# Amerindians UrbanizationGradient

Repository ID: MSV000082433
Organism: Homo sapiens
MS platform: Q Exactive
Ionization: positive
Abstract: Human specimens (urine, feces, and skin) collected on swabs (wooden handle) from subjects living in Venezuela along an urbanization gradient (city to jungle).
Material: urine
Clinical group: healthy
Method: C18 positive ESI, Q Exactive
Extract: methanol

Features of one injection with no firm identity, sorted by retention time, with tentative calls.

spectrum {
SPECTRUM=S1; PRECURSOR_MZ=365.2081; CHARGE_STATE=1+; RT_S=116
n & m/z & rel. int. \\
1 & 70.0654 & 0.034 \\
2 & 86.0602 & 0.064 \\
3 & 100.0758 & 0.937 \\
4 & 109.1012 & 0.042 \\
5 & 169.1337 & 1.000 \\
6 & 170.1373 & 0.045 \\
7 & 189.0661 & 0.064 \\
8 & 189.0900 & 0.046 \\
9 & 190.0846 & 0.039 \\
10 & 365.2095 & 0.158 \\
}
Fragments with one fitting formula: 169.1337 C9H17N2O+, 100.0758 C5H10NO+, 86.0602 C4H8NO+. Tentative formulas, best first: C19H29N2O5+ (92% of fragment height). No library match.

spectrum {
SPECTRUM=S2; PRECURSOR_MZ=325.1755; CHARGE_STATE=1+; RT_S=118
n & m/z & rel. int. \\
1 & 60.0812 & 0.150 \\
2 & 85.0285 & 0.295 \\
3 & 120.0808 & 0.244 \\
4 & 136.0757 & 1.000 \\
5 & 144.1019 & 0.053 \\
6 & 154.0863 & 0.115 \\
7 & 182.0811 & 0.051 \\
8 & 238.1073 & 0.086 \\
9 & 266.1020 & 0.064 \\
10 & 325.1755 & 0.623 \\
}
Tentative composition C16H25N2O5+. This scan alone may not settle the call. Estimated probability 0.78.
Peak formulas, by exact mass: 60.0812: C3H10N+; 85.0285: C4H5O2+; 120.0808: C8H10N+; 136.0757: C8H10NO+ loss of C8H15NO4; 144.1019: C7H14NO2+ loss of C9H11NO3; 154.0863: C8H12NO2+ loss of C8H13NO3; 182.0811: C9H12NO3+ loss of C7H13NO2; 238.1073: C12H16NO4+ loss of C4H9NO; 266.1020: C13H16NO5+ loss of C3H9N; 325.1755: C16H25N2O5+ precursor

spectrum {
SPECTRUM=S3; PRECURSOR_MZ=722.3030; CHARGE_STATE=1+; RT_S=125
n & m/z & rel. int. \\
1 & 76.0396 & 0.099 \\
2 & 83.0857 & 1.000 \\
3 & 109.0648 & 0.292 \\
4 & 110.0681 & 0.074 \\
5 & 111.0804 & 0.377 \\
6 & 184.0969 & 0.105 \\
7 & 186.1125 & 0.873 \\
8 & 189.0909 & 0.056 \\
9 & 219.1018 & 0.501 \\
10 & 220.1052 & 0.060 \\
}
Fragments with one fitting formula: 111.0804 C7H11O+, 109.0648 C7H9O+, 83.0857 C6H11+, 76.0396 C2H6NO2+. No formula scored well. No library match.

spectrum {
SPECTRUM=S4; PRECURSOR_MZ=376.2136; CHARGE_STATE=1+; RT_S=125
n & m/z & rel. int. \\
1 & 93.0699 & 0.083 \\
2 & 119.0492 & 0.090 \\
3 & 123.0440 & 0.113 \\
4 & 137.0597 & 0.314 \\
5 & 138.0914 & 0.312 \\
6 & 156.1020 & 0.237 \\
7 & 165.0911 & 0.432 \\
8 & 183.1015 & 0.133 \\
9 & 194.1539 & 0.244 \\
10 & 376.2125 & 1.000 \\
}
Fragments with one fitting formula: 156.1020 C8H14NO2+, 138.0914 C8H12NO+, 123.0440 C7H7O2+, 93.0699 C7H9+. Tentative formulas, best first: C18H34NO5S+ (100% of fragment height). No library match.

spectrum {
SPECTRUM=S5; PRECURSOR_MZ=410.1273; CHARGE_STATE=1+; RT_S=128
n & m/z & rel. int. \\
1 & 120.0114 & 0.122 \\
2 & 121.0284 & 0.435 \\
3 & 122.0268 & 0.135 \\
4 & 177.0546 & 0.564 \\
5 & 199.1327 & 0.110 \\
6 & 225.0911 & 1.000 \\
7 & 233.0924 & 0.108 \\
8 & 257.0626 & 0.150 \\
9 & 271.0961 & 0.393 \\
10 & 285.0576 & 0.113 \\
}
Tentative formulas, best first: C19H24NO7S+ (93% of fragment height). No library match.

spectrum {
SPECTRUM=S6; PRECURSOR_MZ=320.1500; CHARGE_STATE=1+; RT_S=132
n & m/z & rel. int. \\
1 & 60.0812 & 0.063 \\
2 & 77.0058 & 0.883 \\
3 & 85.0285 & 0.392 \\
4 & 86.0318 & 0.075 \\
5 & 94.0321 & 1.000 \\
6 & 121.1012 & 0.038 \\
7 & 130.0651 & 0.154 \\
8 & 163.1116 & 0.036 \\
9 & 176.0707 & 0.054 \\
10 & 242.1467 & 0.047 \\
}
Fragments with one fitting formula: 130.0651 C9H8N+, 85.0285 C4H5O2+, 60.0812 C3H10N+. Possible markers: 130.0651 (indole methylene), 85.0285 (the acylcarnitine marker). No formula scored well. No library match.

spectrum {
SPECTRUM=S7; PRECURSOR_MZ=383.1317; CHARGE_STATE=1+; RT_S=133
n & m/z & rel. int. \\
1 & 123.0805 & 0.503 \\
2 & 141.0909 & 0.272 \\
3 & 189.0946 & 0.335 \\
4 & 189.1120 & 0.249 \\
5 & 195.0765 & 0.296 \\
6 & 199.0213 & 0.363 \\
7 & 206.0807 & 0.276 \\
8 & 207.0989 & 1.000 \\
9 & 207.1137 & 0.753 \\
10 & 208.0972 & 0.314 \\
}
Losses from the precursor: C6H8O6 to 207.0989. Fragments with one fitting formula: 141.0909 C8H13O2+, 123.0805 C8H11O+. No formula scored well. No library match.

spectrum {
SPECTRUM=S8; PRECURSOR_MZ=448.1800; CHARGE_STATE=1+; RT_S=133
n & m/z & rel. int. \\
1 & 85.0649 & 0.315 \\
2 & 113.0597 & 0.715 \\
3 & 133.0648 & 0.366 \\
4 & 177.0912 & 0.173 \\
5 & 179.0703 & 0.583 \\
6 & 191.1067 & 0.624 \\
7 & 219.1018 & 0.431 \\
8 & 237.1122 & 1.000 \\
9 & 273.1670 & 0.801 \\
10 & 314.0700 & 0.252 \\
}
Fragments with one fitting formula: 113.0597 C6H9O2+, 85.0649 C5H9O+. Tentative formulas, best first: C23H30NO6S+ (100% of fragment height). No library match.
